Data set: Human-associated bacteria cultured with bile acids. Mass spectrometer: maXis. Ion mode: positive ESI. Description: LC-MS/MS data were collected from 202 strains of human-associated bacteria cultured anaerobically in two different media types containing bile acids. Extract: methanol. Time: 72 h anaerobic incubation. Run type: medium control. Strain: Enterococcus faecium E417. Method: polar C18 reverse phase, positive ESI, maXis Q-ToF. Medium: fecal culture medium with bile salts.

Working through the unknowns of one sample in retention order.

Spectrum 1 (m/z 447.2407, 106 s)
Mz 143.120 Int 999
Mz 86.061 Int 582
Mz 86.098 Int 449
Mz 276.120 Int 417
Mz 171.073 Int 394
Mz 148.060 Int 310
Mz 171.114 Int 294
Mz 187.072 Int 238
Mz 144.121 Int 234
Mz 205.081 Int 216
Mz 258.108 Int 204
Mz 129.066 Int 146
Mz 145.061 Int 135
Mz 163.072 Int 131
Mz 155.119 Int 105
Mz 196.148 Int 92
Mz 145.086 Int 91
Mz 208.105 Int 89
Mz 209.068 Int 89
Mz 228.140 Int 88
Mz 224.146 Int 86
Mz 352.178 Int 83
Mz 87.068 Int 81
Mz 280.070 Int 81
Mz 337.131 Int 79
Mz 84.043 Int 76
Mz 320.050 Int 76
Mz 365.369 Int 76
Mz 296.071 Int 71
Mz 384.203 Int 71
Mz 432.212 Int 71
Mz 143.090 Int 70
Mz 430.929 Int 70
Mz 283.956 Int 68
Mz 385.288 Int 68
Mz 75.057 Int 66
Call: By mass alone: 145.086 C7H13O3+, 145.061 C5H9N2O3+, 129.066 C5H9N2O2+, 86.061 C4H8NO+.

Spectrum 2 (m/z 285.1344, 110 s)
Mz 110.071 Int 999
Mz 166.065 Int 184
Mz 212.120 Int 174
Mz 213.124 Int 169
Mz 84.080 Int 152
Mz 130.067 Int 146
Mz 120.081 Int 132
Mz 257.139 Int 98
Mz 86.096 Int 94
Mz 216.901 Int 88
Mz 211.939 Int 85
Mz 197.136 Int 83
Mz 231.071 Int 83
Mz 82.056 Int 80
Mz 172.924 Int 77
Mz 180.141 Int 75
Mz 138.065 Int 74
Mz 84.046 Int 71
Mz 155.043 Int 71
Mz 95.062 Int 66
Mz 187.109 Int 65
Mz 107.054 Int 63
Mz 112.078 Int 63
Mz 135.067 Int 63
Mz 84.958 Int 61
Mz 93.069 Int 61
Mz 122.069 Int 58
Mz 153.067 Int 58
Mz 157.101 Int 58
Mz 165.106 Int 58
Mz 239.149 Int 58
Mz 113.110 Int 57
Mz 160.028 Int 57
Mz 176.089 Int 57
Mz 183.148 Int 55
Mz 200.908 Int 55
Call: Likely formula C15H16N4O2 ([M+H]+, ion C15H17N4O2+).
Fragment ions: 257.139 = C14H17N4O+; 166.065 = C12H8N+; 157.101 = C12H13+; 135.067 = C6H7N4+; 120.081 = C8H10N+; 110.071 = C5H8N3+; 86.096 = C5H12N+; 84.080 = C5H10N+
Ranked candidates: 0.21 CYCLO(-HIS-PHE), O=C1NC(Cc2cnc[nH]2)C(=O)NC1Cc1ccccc1 as [M+H]+; 0.04 Histidinyl-Phenylalanine, NC(Cc1cnc[nH]1)C(=O)NC(Cc1ccccc1)C(=O)O as [M+H-H2O]+; 0.75 none of these

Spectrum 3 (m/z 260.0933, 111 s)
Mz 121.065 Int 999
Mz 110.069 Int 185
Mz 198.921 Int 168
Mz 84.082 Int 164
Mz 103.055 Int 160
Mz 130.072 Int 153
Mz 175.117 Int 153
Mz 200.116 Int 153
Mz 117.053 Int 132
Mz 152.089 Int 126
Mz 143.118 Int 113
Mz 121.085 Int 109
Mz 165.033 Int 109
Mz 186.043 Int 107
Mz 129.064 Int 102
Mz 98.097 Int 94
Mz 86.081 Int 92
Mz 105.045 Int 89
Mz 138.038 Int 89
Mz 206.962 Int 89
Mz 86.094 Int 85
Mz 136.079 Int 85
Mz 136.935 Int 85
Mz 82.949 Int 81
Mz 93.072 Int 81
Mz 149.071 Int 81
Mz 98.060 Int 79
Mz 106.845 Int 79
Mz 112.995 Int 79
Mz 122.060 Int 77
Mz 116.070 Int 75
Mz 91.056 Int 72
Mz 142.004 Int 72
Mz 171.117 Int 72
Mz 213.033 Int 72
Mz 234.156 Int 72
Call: Tentative composition C14H14NO4+. A better scan would help confirm this. Some main peaks are unassigned, so the spectrum may be mixed.

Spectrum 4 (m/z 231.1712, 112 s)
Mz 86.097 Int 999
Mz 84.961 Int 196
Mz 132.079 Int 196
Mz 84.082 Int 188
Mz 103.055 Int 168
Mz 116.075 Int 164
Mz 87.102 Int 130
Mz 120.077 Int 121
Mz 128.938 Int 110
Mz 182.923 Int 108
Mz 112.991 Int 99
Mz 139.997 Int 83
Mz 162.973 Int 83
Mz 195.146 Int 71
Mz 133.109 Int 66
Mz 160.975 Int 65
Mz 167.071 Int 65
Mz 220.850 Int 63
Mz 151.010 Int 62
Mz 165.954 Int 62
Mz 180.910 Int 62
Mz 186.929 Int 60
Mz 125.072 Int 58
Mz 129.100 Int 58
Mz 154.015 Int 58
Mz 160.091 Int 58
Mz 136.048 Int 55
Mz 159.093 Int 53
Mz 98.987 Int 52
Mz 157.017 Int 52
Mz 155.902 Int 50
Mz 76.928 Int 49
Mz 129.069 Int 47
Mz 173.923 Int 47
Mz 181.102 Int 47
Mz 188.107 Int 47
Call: Likely formula C11H22N2O3 ([M+H]+, ion C11H23N2O3+). A better scan would help confirm this.
Fragment ions: 125.072 = C6H9N2O+; 103.055 = C8H7+; 86.097 = C5H12N+; 84.082 = C5H10N+

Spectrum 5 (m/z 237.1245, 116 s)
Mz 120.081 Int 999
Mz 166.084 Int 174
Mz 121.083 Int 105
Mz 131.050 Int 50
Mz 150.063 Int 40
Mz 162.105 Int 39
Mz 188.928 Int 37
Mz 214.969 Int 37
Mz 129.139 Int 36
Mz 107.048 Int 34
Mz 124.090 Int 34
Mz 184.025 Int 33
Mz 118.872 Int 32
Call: Likely formula C12H16N2O3 ([M+H]+, ion C12H17N2O3+). A better scan would help confirm this.
Fragment ions: 131.050 = C9H7O+; 120.081 = C8H10N+
Ranked candidates for C12H16N2O3 [M+H]+: 0.15 Ala-phe, CC(N)C(=O)NC(Cc1ccccc1)C(=O)O; 0.85 none of these

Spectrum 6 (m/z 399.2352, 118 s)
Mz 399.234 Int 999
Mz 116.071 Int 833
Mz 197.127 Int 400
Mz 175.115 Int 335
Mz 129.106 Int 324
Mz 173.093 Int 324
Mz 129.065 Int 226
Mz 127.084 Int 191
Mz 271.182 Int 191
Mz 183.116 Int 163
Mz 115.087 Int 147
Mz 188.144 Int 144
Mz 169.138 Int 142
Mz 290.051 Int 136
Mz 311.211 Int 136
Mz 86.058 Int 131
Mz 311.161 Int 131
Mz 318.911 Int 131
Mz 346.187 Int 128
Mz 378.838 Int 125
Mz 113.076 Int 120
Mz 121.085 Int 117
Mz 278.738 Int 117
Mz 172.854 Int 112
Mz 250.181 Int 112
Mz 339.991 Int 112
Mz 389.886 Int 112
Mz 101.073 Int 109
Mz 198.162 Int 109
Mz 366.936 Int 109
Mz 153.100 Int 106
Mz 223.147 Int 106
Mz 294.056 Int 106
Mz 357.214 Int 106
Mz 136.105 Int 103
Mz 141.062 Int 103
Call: Tentatively Pyroglutamylisoleucylarginine, CCC(C)C(NC(=O)C1CCC(=O)N1)C(=O)NC(CCCN=C(N)N)C(=O)O or a related isomer (C17H30N6O5, [M+H]+). A better scan would help confirm this.
Fragment ions: 399.234 = precursor; 357.214 = C16H29N4O5+; 346.187 = C17H24N5O3+; 188.144 = C13H18N+; 173.093 = C7H13N2O3+; 129.065 = C5H9N2O2+; 116.071 = C5H10NO2+; 115.087 = C5H11N2O+
Ranked candidates for C17H30N6O5 [M+H]+: 0.11 Pyroglutamylisoleucylarginine, CCC(C)C(NC(=O)C1CCC(=O)N1)C(=O)NC(CCCN=C(N)N)C(=O)O; 0.06 CC(C)CC(NC(=O)C1CCC(=O)N1)C(=O)NC(CCCN=C(N)N)C(=O)O; 0.83 none of these

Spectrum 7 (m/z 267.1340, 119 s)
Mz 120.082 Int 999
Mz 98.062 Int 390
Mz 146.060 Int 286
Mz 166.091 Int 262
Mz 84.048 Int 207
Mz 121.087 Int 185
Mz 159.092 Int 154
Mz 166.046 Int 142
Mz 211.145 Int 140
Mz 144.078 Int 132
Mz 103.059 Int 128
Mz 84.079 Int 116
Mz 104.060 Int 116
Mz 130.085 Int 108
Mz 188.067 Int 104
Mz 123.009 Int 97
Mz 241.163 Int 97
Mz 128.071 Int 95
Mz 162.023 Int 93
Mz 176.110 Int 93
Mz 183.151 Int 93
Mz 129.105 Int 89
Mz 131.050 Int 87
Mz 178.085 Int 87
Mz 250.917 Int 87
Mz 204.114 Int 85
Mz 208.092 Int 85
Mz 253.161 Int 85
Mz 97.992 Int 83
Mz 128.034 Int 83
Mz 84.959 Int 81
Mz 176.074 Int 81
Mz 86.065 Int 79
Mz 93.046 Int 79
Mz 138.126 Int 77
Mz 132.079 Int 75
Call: Likely formula C13H18N2O4 ([M+H]+, ion C13H19N2O4+).

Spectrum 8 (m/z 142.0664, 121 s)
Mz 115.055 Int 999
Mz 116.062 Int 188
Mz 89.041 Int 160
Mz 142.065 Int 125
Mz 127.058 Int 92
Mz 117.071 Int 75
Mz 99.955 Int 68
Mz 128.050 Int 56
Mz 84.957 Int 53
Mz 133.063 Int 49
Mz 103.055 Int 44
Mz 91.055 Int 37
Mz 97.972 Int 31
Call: Mass differences fit HCN to 115.055. By mass alone: 128.050 C9H6N+, 115.055 C9H7+.

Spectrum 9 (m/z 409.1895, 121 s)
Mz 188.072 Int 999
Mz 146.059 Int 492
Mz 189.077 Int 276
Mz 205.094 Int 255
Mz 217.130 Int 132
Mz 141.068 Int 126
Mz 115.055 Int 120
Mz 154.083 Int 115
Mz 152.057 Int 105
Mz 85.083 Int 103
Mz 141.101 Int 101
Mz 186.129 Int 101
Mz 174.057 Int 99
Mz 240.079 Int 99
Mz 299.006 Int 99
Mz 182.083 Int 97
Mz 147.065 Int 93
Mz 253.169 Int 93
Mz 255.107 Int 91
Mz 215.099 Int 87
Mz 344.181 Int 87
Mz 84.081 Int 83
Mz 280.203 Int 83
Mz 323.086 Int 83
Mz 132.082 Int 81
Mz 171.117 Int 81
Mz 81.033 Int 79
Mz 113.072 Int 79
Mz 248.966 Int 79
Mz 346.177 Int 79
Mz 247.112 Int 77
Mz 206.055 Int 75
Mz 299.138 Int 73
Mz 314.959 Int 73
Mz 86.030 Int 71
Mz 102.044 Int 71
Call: Likely formula C22H24N4O4 ([M+H]+, ion C22H25N4O4+). A better scan would help confirm this.
Fragment ions: 299.138 = C17H19N2O3+; 255.107 = C10H15N4O4+; 253.169 = C17H21N2+; 247.112 = C18H15O+; 217.130 = C8H17N4O3+; 206.055 = C9H8N3O3+; 205.094 = C6H13N4O4+; 188.072 = C11H10NO2+; 186.129 = C13H16N+; 171.117 = C13H15+; 146.059 = C9H8NO+; 115.055 = C9H7+; 84.081 = C5H10N+; 81.033 = C5H5O+

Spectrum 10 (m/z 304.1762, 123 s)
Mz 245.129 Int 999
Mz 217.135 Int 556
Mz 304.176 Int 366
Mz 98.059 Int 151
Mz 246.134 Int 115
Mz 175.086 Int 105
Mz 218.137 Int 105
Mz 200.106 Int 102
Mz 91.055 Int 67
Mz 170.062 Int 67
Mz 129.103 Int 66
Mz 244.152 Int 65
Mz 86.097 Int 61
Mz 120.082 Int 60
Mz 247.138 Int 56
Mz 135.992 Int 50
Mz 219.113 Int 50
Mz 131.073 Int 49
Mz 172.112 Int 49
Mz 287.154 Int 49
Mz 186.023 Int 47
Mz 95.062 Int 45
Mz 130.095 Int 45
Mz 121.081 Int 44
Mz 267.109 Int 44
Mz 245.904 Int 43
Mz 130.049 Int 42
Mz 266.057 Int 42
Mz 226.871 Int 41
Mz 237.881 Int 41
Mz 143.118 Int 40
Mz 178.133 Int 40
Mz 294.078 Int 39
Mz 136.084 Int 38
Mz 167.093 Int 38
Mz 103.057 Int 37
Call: [M+H]+ of C15H21N5O2; probably N=C(N)NCCCC1NC(=O)C(Cc2ccccc2)NC1=O or a near isomer. Class: Carboxylic acids and derivatives.
Fragment ions: 304.176 = precursor; 245.129 = C14H17N2O2+; 219.113 = C12H15N2O2+; 217.135 = C13H17N2O+; 200.106 = C13H14NO+; 178.133 = C10H16N3+; 175.086 = C10H11N2O+; 172.112 = C12H14N+; 143.118 = C7H15N2O+; 129.103 = C6H13N2O+; 86.097 = C5H12N+
Ranked candidates for C15H21N5O2 [M+H]+: 0.75 N=C(N)NCCCC1NC(=O)C(Cc2ccccc2)NC1=O; 0.25 none of these

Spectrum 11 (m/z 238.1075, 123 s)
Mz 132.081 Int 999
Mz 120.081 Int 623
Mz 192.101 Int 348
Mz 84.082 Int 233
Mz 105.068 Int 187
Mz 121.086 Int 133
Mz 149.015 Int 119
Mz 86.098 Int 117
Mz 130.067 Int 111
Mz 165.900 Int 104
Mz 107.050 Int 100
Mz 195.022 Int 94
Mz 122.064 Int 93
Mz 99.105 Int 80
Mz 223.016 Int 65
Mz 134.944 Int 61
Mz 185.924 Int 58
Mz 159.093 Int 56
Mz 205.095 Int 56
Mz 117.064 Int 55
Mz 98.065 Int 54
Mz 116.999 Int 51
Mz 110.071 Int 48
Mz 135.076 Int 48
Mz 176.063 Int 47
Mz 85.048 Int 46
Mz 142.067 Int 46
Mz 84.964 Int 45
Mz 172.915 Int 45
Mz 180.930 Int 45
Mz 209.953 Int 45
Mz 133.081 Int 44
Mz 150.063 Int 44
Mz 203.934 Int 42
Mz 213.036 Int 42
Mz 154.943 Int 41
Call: Likely formula C12H15NO4 ([M+H]+, ion C12H16NO4+). Class: Carboxylic acids and derivatives.
Fragment ions: 192.101 = C11H14NO2+; 132.081 = C9H10N+; 120.081 = C8H10N+; 107.050 = C7H7O+; 84.082 = C5H10N+
Ranked candidates for C12H15NO4 [M+H]+: 0.15 2-[(2-methoxyacetyl)amino]-3-phenylpropanoic acid, COCC(=O)NC(Cc1ccccc1)C(=O)O; 0.85 none of these

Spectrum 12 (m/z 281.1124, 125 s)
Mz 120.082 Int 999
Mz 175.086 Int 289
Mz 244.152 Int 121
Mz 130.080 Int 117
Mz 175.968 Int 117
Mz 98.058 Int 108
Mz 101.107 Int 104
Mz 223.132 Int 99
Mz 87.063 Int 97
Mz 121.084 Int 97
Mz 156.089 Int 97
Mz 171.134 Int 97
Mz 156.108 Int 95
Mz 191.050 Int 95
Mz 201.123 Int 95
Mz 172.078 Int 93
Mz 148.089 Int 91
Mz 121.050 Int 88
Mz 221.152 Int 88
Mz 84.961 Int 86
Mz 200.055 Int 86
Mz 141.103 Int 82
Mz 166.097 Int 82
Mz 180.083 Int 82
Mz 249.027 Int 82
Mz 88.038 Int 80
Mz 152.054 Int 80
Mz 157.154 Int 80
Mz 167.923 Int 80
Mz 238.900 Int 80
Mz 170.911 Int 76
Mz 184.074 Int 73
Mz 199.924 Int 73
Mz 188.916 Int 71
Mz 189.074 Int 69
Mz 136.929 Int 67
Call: Tentatively Asp-Phe, NC(CC(=O)O)C(=O)NC(Cc1ccccc1)C(=O)O or a related isomer (C13H16N2O5, [M+H]+). Class: Carboxylic acids and derivatives.
Fragment ions: 200.055 = C8H10NO5+; 175.086 = C10H11N2O+; 141.103 = C7H13N2O+; 121.050 = C4H9O4+; 120.082 = C8H10N+; 101.107 = C5H13N2+
Ranked candidates for C13H16N2O5 [M+H]+: 0.58 Asp-Phe, NC(CC(=O)O)C(=O)NC(Cc1ccccc1)C(=O)O; 0.42 none of these

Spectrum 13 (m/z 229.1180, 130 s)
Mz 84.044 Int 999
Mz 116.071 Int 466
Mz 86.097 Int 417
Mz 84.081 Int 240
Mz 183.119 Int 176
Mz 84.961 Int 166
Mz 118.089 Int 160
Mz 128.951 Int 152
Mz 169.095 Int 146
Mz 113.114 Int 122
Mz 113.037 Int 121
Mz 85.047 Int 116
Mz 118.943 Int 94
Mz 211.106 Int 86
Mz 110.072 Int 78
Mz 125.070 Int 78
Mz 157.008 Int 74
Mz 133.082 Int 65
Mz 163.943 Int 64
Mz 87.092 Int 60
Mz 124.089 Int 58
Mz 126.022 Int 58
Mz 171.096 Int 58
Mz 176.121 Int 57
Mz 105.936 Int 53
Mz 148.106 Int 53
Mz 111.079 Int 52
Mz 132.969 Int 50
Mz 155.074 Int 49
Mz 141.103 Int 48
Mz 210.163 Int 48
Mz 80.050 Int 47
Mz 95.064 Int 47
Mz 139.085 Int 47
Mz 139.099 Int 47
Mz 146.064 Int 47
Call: Likely formula C10H16N2O4 ([M+H]+, ion C10H17N2O4+).
Fragment ions: 125.070 = C6H9N2O+; 116.071 = C5H10NO2+; 87.092 = C4H11N2+; 86.097 = C5H12N+; 84.081 = C5H10N+; 84.044 = C4H6NO+; 80.050 = C5H6N+

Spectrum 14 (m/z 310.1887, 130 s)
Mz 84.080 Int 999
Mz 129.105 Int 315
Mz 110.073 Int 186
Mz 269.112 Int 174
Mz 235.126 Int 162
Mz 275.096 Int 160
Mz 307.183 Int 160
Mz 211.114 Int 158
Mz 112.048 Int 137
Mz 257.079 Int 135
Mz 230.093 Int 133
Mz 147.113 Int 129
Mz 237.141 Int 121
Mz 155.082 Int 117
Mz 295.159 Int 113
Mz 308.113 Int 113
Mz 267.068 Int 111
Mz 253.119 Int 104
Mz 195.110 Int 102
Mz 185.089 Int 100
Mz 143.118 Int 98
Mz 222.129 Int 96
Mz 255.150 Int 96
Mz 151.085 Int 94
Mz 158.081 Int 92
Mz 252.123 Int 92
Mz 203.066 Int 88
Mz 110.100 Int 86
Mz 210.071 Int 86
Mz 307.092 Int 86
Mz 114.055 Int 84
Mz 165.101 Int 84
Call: By mass alone: 143.118 C7H15N2O+, 84.080 C5H10N+. Often a marker: 84.080 (lysine or pipecolate immonium); isomers are possible.

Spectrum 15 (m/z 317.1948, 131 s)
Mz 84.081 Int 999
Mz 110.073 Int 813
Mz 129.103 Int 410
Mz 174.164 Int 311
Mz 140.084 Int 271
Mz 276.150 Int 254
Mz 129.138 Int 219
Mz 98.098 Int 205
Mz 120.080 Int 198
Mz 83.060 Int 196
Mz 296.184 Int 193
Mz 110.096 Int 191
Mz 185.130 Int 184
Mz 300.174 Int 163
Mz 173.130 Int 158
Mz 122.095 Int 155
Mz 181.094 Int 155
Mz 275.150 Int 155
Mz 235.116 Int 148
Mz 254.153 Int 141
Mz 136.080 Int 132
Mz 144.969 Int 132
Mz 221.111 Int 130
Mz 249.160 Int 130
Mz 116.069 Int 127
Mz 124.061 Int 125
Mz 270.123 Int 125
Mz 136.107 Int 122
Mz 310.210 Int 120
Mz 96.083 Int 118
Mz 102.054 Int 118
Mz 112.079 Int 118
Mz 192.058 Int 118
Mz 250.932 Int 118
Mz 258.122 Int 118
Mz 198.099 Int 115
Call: Mass differences fit C3H9N to 258.122. By mass alone: 129.138 C7H17N2+, 129.103 C6H13N2O+, 120.080 C8H10N+, 110.096 C7H12N+, 84.081 C5H10N+, 83.060 C4H7N2+. Often a marker: 120.080 (phenylalanine immonium), 84.081 (lysine or pipecolate immonium); isomers are possible.

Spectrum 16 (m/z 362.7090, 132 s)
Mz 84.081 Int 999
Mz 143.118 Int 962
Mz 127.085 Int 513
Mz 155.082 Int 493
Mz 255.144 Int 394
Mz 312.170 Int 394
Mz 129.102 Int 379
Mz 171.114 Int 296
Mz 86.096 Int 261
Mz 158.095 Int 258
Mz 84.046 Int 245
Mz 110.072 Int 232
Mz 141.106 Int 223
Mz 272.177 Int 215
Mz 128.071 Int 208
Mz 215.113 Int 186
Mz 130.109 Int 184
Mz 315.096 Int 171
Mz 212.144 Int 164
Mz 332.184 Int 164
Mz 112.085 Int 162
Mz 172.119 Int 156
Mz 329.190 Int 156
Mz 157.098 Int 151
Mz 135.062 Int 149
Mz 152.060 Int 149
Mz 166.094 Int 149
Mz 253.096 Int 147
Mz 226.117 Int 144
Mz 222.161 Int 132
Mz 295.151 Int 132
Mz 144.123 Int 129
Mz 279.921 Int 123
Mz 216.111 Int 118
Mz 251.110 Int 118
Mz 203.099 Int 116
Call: By mass alone: 143.118 C7H15N2O+, 128.071 C6H10NO2+, 86.096 C5H12N+, 84.081 C5H10N+. Often a marker: 86.096 (leucine or isoleucine immonium), 84.081 (lysine or pipecolate immonium); isomers are possible.
